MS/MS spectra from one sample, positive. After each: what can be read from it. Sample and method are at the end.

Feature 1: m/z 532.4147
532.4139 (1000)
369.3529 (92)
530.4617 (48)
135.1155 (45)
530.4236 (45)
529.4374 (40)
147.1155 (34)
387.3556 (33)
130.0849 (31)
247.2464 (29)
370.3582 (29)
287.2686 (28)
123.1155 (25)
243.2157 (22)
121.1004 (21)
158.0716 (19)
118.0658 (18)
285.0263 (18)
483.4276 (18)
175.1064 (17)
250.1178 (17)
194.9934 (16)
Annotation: Fragments with one fitting formula: 121.1004 C9H13+. Eluted at 610 s.

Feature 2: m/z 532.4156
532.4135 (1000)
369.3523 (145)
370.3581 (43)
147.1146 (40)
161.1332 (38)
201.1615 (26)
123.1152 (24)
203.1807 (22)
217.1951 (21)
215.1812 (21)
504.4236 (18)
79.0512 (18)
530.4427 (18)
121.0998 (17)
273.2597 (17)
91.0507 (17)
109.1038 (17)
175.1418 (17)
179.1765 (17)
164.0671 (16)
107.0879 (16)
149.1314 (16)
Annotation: Ion formula probably C36H54NO2+. Eluted at 610 s.

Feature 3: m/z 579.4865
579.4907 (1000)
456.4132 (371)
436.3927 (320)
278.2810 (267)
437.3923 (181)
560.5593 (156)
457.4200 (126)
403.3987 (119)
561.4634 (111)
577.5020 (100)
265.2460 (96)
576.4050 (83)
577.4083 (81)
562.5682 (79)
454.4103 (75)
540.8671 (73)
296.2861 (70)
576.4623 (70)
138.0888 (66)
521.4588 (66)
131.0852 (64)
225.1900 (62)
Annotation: Fragments with one fitting formula: 131.0852 C10H11+. Eluted at 612 s.

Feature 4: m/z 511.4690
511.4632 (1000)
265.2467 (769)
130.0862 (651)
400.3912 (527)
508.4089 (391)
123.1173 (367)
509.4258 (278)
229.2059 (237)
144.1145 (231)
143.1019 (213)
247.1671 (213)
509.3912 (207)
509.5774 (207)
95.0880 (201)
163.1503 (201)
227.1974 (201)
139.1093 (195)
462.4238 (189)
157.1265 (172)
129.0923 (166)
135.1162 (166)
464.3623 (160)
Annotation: Fragments with one fitting formula: 135.1162 C10H15+, 130.0862 C6H12NO2+. Eluted at 612 s.

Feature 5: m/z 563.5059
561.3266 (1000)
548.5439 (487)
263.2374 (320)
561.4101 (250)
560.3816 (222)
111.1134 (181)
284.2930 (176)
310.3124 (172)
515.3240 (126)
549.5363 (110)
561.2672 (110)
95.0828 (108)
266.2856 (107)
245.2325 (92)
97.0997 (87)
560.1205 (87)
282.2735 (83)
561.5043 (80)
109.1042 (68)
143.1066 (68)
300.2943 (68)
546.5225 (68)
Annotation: Ion formula probably C36H67O4+. This scan alone may not settle the call. Some main peaks are unassigned, so the spectrum may be mixed. Eluted at 616 s.

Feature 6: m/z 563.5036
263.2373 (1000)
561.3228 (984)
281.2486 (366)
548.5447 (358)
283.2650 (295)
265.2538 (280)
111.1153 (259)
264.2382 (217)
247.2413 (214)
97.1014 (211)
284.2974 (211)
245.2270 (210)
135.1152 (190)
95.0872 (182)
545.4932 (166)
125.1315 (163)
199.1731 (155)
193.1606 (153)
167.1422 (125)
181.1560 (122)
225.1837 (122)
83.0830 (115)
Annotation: Composition C36H67O4+; not identified further. Eluted at 617 s.

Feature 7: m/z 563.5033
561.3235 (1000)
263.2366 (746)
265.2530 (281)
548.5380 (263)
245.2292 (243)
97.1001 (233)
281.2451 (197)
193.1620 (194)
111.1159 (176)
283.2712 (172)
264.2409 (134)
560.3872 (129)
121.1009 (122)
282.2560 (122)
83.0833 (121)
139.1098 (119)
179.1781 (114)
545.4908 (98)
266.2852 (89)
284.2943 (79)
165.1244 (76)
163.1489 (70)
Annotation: Composition C36H67O4+; not identified further. This scan alone may not settle the call. Eluted at 618 s.

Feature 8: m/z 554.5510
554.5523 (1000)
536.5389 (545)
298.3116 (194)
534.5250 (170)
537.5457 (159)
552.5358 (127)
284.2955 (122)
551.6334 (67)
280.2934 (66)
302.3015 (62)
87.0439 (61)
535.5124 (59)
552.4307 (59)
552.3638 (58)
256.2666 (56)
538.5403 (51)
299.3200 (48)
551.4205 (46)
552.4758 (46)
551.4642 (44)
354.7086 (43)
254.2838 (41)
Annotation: Composition C35H72NO3+; not identified further. Eluted at 621 s.

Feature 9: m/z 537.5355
282.2791 (1000) (C18H36NO+)
537.5390 (482) (precursor)
283.2821 (160)
299.3073 (159)
281.2954 (128) (C18H37N2+)
121.9709 (57)
300.3080 (45)
535.3357 (39)
256.2619 (34)
Annotation: Tentatively N-[2-(hexadecanoylamino)ethyl]hexadecanamide, CCCCCCCCCCCCCCCC(=O)NCCNC(=O)CCCCCCCCCCCCCCC or a related isomer (C34H68N2O2, [M+H]+). This scan alone may not settle the call. (p = 0.59). Eluted at 626 s.
Chance of each structure for C34H68N2O2 [M+H]+: 59% N-[2-(hexadecanoylamino)ethyl]hexadecanamide, CCCCCCCCCCCCCCCC(=O)NCCNC(=O)CCCCCCCCCCCCCCC | 41% other

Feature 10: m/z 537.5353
282.2794 (1000) (C18H36NO+)
537.5347 (819) (precursor)
299.3073 (325)
283.2820 (208)
281.2959 (117)
300.3124 (80)
535.4319 (44)
Annotation: Likely formula C34H68N2O2 ([M+H]+, ion C34H69N2O2+). This scan alone may not settle the call. (p = 0.93). Eluted at 626 s.
Chance of each structure for C34H68N2O2 [M+H]+: 45% N-[2-(hexadecanoylamino)ethyl]hexadecanamide, CCCCCCCCCCCCCCCC(=O)NCCNC(=O)CCCCCCCCCCCCCCC | 55% other

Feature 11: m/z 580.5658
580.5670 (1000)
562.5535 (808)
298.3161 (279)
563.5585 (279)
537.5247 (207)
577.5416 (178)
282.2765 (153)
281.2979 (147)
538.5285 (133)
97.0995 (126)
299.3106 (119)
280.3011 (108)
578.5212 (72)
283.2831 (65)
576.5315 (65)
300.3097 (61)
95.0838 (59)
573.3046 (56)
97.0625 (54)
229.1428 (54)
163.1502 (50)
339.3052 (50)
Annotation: Likely formula C37H73NO3 ([M+H]+, ion C37H74NO3+). Eluted at 627 s.

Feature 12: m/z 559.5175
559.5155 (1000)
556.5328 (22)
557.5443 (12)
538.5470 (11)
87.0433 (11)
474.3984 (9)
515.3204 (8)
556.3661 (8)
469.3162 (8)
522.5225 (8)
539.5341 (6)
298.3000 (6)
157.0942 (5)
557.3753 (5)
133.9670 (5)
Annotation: Ion formula probably C34H68N2NaO2+. Another ion of the same compound would help confirm this. Eluted at 627 s.

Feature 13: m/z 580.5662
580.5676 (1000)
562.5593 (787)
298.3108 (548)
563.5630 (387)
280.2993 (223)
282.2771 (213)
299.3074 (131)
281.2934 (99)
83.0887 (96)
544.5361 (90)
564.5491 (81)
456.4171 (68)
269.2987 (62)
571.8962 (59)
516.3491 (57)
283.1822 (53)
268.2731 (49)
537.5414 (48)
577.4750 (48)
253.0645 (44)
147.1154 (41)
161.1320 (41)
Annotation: Composition C37H74NO3+; not identified further. Eluted at 627 s.

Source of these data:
Sample origin: Homo sapiens
Mass spectrometer: maXis
Study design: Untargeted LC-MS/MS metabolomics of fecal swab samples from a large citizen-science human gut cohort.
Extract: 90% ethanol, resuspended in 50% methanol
Clinical group: healthy
Material: feces
Study: AmericanGut3K dataset
Tags: Fecal
